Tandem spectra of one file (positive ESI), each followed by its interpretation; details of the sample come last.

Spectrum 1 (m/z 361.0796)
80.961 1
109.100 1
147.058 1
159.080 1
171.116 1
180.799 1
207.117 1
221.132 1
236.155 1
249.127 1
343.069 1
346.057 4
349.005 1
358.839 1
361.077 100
Losses from the precursor: H2O to 343.069. Ranked ion formulas (unconfirmed): C19H22BrO2+ (score 0.49, explains 61%). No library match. RT 20.6 min.

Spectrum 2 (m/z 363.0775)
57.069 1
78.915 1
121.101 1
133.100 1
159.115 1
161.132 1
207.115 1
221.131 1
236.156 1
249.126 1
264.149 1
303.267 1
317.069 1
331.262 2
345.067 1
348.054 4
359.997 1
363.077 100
Losses from the precursor: H2O to 345.067. Small ions: 161.132 C12H17+, 121.101 C9H13+, 57.069 C4H9+. No formula scored well. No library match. RT 21.3 min.

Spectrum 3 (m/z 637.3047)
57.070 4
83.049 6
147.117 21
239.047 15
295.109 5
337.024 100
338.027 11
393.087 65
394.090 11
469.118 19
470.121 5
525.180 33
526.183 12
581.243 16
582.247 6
Losses from the precursor: C4H8 to 581.243. Ion C33H51O8P2+, likely [M+H]+ of C33H50O8P2; structure open. Likely class: Organic phosphoric acids and derivatives. RT 20.9 min.
Structure candidates for C33H50O8P2 [M+H]+, most likely first: CC(C)(C)c1ccc(OP2(=O)OCC3(CO2)COP(=O)(Oc2ccc(C(C)(C)C)cc2C(C)(C)C)OC3)c(C(C)(C)C)c1 (0.48) | none of these (0.52)

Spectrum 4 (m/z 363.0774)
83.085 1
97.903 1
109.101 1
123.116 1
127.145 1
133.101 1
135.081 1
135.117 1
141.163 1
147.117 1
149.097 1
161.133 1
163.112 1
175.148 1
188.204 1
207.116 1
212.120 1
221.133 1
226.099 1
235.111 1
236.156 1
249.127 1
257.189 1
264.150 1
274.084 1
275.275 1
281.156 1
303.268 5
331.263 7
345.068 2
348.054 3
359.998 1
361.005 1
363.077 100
Small ions: 161.133 C12H17+, 147.117 C11H15+, 135.081 C9H11O+, 133.101 C10H13+, 83.085 C6H11+. No formula scored well. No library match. RT 21.2 min.

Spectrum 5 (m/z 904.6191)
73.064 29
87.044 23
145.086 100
Small ions: 145.086 C7H13O3+, 87.044 C4H7O2+, 73.064 C4H9O+. No formula scored well. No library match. RT 20.6 min.

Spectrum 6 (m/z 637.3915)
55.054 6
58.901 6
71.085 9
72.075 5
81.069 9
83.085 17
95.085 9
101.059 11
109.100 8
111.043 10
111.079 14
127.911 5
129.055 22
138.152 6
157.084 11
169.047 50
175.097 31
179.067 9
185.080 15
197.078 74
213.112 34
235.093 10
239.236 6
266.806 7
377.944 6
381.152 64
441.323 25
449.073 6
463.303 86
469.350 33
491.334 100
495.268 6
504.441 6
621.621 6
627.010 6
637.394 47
Losses from the precursor: C6H10O4 to 491.334. Ion formula probably C33H58NaO10+. RT 21.2 min.

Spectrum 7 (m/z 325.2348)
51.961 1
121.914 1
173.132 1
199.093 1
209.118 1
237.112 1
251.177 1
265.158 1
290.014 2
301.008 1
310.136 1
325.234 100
Ion formula probably C17H34NaO4+. This scan alone may not settle the call. RT 20.4 min.

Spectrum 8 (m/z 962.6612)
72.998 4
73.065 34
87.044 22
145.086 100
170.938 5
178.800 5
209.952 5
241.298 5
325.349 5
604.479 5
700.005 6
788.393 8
Small ions: 145.086 C7H13O3+, 87.044 C4H7O2+, 73.065 C4H9O+. No formula scored well. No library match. RT 20.8 min.

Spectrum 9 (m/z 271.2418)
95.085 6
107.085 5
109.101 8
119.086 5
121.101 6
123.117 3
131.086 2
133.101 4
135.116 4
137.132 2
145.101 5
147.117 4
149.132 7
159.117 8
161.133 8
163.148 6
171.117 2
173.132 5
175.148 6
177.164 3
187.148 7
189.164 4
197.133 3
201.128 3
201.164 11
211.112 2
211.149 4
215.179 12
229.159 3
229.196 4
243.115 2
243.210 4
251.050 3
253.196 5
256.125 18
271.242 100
Losses from the precursor: C2H4 to 243.210, C3H6 to 229.196, C4H8 to 215.179. Ion formula C20H31+; adduct and structure open. RT 20.6 min.

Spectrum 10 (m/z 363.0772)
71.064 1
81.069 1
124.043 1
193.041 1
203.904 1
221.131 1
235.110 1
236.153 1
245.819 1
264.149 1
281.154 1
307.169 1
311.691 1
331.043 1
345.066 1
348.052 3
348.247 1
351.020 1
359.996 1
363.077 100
Losses from the precursor: H2O to 345.066. Small ions: 81.069 C6H9+. No formula scored well. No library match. RT 21.0 min.

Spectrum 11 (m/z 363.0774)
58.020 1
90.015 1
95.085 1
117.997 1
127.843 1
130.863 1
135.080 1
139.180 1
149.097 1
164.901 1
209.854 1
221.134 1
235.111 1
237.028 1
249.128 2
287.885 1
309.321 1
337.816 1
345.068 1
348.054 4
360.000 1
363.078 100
Losses from the precursor: H2O to 345.068. Small ions: 135.080 C9H11O+, 95.085 C7H11+. No formula scored well. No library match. RT 20.5 min.

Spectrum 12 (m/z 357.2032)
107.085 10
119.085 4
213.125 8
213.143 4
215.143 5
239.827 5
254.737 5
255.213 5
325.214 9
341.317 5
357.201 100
Ion formula probably C20H30NaO4+. RT 20.3 min.

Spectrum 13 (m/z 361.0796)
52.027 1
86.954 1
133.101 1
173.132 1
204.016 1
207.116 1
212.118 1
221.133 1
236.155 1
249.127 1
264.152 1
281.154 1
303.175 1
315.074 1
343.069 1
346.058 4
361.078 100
Losses from the precursor: H2O to 343.069, CH2O2 to 315.074. Small ions: 133.101 C10H13+. No formula scored well. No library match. RT 20.7 min.

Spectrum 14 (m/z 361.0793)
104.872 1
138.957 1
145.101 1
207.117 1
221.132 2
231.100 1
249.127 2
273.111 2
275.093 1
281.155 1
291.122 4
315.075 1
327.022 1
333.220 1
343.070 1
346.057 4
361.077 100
Losses from the precursor: CH2O2 to 315.075. Small ions: 145.101 C11H13+. No formula scored well. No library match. RT 21.1 min.

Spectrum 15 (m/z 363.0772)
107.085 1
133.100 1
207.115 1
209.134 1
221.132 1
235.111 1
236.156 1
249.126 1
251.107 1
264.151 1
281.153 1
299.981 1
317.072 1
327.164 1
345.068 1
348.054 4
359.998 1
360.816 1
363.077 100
Losses from the precursor: CH2O2 to 317.072. Ranked ion formulas (unconfirmed): C21H16O4P+ (score 0.28, explains 35%); C22H16ClO3+ (score 0.23, explains 35%). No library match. RT 20.7 min.

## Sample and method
Source given for the study: environmental samples
Acquired on: Q Exactive
Preparation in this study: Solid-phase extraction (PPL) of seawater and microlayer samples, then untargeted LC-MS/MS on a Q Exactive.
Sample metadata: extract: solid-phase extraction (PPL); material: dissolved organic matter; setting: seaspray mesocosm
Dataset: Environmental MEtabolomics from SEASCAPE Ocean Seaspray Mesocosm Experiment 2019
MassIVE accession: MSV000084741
